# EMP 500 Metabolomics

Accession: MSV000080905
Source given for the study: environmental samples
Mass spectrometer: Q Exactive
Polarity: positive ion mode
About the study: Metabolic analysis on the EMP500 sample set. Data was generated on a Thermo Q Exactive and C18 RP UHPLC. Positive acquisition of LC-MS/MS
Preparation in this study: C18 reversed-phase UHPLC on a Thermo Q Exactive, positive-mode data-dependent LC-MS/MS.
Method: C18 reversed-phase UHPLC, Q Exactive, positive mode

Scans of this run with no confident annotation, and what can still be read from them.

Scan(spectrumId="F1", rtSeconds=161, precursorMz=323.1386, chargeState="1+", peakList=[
    (172.076, 1000, "C11H10NO+"),
    (306.242, 723),
    (305.128, 440, "C19H17N2O2+ (H2O lost)"),
    (123.117, 397),
    (287.117, 244, "C19H15N2O+ (2 H2O lost)"),
    (294.242, 243),
    (146.060, 219, "C9H8NO+"),
    (81.070, 210, "C6H9+"),
    (160.076, 149, "C10H10NO+"),
    (144.081, 124, "C10H10N+")
])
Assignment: C19H19N2O3+; most likely C19H18N2O3 as [M+H]+. No structure assigned.

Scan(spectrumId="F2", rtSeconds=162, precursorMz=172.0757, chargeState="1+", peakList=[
    (130.065, 1000, "C9H8N+ (C2H2O lost)"),
    (172.076, 147, "precursor"),
    (69.070, 126),
    (150.014, 105),
    (55.018, 86, "C3H3O+"),
    (148.977, 82),
    (69.034, 74, "C4H5O+"),
    (95.086, 66),
    (135.117, 60),
    (122.020, 60)
])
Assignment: C11H10NO+; most likely C11H9NO as [M+H]+. No structure assigned.
Candidates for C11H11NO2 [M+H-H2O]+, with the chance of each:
- Indole-3-propionic acid, O=C(O)CCc1c[nH]c2ccccc12, p=11%
- none of these, p=89%

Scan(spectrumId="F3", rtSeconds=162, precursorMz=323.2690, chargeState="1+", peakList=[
    (306.242, 1000, "C19H32NO2+ (NH3 lost)"),
    (287.118, 723),
    (323.268, 490, "precursor"),
    (146.060, 432, "C9H8NO+"),
    (160.076, 397, "C10H10NO+"),
    (259.123, 314),
    (172.076, 246),
    (118.065, 241, "C8H8N+"),
    (294.242, 227, "C18H32NO2+ (CH3N lost)"),
    (188.071, 224)
])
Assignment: Best ion formula, uncertain: C19H35N2O2+.

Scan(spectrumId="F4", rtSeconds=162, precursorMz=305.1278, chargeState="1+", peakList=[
    (287.118, 1000, "C19H15N2O+ (H2O lost)"),
    (160.076, 452, "C10H10NO+"),
    (259.123, 429, "C18H15N2+ (CH2O2 lost)"),
    (188.071, 289, "C11H10NO2+"),
    (118.065, 277, "C8H8N+"),
    (146.060, 226, "C9H8NO+"),
    (156.081, 149, "C11H10N+"),
    (305.127, 135, "precursor"),
    (130.065, 107, "C9H8N+"),
    (288.121, 105)
])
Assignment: C19H17N2O2+; most likely C19H16N2O2 as [M+H]+. No structure assigned.
Candidates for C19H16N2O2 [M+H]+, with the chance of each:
- 3-[3-hydroxy-1-(1H-indol-3-yl)propylidene]-1H-indol-2-one, O=C1Nc2ccccc2C1=C(CCO)c1c[nH]c2ccccc12, p=17%
- CC1(O)C(=Cc2c[nH]c3ccccc23)C(=O)Nc2ccccc21, p=10%
- none of these, p=73%

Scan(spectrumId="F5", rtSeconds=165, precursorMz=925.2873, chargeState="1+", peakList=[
    (199.076, 1000, "C13H11O2+"),
    (107.049, 908, "C7H7O+"),
    (215.070, 605, "C13H11O3+"),
    (359.092, 297, "C22H15O5+"),
    (229.086, 221, "C14H13O3+"),
    (347.091, 201, "C21H15O5+"),
    (453.133, 138, "C28H21O6+"),
    (239.071, 130, "C15H11O3+"),
    (361.106, 129, "C22H17O5+"),
    (121.028, 127, "C7H5O2+")
])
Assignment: C56H45O13+; most likely C56H44O13 as [M+H]+. No structure assigned. Class: 2-arylbenzofuran flavonoids.
Candidates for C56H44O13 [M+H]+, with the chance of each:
- Kobophenol A, Oc1ccc(C2Oc3cc(O)cc(C4c5c(cc(O)cc5C5C(c6ccc(O)cc6)OC(c6ccc(O)cc6)C5c5cc(O)cc(O)c5)OC4c4ccc(O)cc4)c3C2c2cc(O)cc(O)c2)cc1, p=23%
- Oc1ccc(C(O)C2c3c(C4c5cc(O)cc6c5C(c5cc(O)cc(O)c5C4c4ccc(O)cc4)C(c4ccc(O)cc4)O6)c(O)cc(O)c3C(c3ccc(O)cc3)C2c2cc(O)cc(O)c2)cc1, p=6%
- none of these, p=71%

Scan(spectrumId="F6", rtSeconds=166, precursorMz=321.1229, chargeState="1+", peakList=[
    (130.065, 1000, "C9H8N+"),
    (158.060, 588, "C10H8NO+"),
    (101.060, 425, "C5H9O2+"),
    (148.040, 397, "C8H6NO2+"),
    (146.060, 368, "C9H8NO+"),
    (81.070, 324, "C6H9+"),
    (275.118, 323, "C18H15N2O+ (CH2O2 lost)"),
    (172.076, 316, "C11H10NO+"),
    (304.227, 281),
    (170.060, 259, "C11H8NO+")
])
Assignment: C19H17N2O3+; most likely C19H16N2O3 as [M+H]+. No structure assigned.
Candidates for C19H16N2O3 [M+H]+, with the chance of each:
- 3-(1H-indol-3-yl)-2-(1-oxoisoindolin-2-yl)propanoic acid, O=C(O)C(Cc1c[nH]c2ccccc12)N1Cc2ccccc2C1=O, p=15%
- N=C1C(c2ccccc2)=C(O)CN1c1cccc(C=CC(=O)O)c1, p=8%
- none of these, p=77%

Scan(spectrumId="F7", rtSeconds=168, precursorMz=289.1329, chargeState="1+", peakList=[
    (289.133, 1000, "precursor"),
    (261.138, 267, "C18H17N2+ (CO lost)"),
    (271.123, 185, "C19H15N2+ (H2O lost)"),
    (270.242, 149),
    (114.128, 78),
    (130.065, 71, "C9H8N+"),
    (95.086, 70, "C7H11+"),
    (245.107, 66, "C17H13N2+ (C2H4O lost)"),
    (69.070, 62, "C5H9+"),
    (252.232, 59)
])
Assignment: Best ion formula, uncertain: C19H17N2O+.

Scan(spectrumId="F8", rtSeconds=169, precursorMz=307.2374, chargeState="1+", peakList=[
    (307.238, 1000, "precursor"),
    (271.123, 112),
    (289.227, 97, "C18H29N2O+ (H2O lost)"),
    (290.209, 57),
    (156.081, 44, "C11H10N+"),
    (289.133, 33),
    (144.045, 21, "C9H6NO+"),
    (81.070, 21, "C6H9+"),
    (289.178, 20),
    (272.126, 19)
])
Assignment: Best ion formula, uncertain: C18H31N2O2+.

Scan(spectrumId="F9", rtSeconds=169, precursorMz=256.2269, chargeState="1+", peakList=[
    (129.055, 1000),
    (256.227, 866, "precursor"),
    (161.133, 845, "C12H17+ (C3H13NO2 lost)"),
    (81.070, 655, "C6H9+"),
    (95.086, 601, "C7H11+"),
    (119.086, 438, "C9H11+"),
    (111.044, 437, "C6H7O2+"),
    (221.154, 390),
    (133.101, 360, "C10H13+"),
    (69.070, 330, "C5H9+")
])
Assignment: The ion is C15H30NO2+. Another ion of the same compound would help confirm this.

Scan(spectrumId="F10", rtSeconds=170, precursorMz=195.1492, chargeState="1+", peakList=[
    (195.149, 1000, "precursor"),
    (166.110, 148, "C9H14N2O+•"),
    (135.044, 134),
    (135.117, 77, "C10H15+ (CH4N2O lost)"),
    (137.096, 66, "C9H13O+ (C2H6N2 lost)"),
    (89.060, 62),
    (111.092, 61, "C6H11N2+ (C5H8O lost)"),
    (121.101, 54, "C9H13+ (C2H6N2O lost)"),
    (93.070, 50, "C7H9+"),
    (58.066, 49, "C3H8N+")
])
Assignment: Best ion formula, uncertain: C11H19N2O+.

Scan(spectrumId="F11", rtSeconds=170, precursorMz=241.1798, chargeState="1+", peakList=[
    (95.086, 1000, "C7H11+"),
    (121.101, 966, "C9H13+"),
    (81.070, 810, "C6H9+"),
    (177.164, 680, "C13H21+ (CH2O2 + H2O lost)"),
    (187.148, 653, "C14H19+ (3 H2O lost)"),
    (223.170, 604, "C14H23O2+ (H2O lost)"),
    (109.101, 503, "C8H13+"),
    (67.055, 492, "C5H7+"),
    (93.070, 486, "C7H9+"),
    (205.159, 455, "C14H21O+ (2 H2O lost)")
])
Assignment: The ion is C14H25O3+. A better scan would help confirm this.

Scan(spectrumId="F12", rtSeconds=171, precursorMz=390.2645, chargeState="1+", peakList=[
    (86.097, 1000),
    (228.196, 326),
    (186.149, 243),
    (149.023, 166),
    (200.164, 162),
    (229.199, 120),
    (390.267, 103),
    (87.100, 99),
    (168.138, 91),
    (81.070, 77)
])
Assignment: Formula candidates: C23H36NO4+, score 0.61. Assuming C23H36NO4+: fragments: 228.196 C13H26NO2+, 200.164 C11H22NO2+, 186.149 C10H20NO2+, 168.138 C10H18NO+, 149.023 C8H5O3+, 86.097 C5H12N+, 81.070 C6H9+. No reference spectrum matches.

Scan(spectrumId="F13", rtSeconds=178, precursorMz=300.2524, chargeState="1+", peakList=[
    (128.143, 1000, "C8H18N+"),
    (172.133, 409, "C9H18NO2+"),
    (286.047, 389),
    (300.253, 274, "precursor"),
    (271.226, 262, "C16H31O3+ (CH3N lost)"),
    (154.123, 166, "C9H16NO+"),
    (109.101, 124, "C8H13+"),
    (123.117, 120, "C9H15+"),
    (69.070, 100, "C5H9+"),
    (86.060, 83, "C4H8NO+")
])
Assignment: Best ion formula, uncertain: C17H34NO3+.

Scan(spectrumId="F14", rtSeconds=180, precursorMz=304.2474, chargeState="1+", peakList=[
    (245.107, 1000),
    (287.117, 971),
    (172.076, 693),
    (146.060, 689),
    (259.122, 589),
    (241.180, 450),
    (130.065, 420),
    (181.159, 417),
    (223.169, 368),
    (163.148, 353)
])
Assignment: Best ion formula, uncertain: C16H34NO4+. Another ion of the same compound would help confirm this.

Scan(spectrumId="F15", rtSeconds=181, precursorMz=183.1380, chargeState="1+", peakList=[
    (95.086, 1000, "C7H11+ (C4H8O2 lost)"),
    (81.070, 896, "C6H9+"),
    (113.964, 575),
    (55.055, 335, "C4H7+"),
    (69.034, 311, "C4H5O+"),
    (131.974, 257),
    (83.086, 256, "C6H11+"),
    (107.086, 243, "C8H11+ (C3H8O2 lost)"),
    (71.049, 220, "C4H7O+"),
    (79.054, 204, "C6H7+")
])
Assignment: C11H19O2+; most likely C11H18O2 as [M+H]+. No structure assigned.
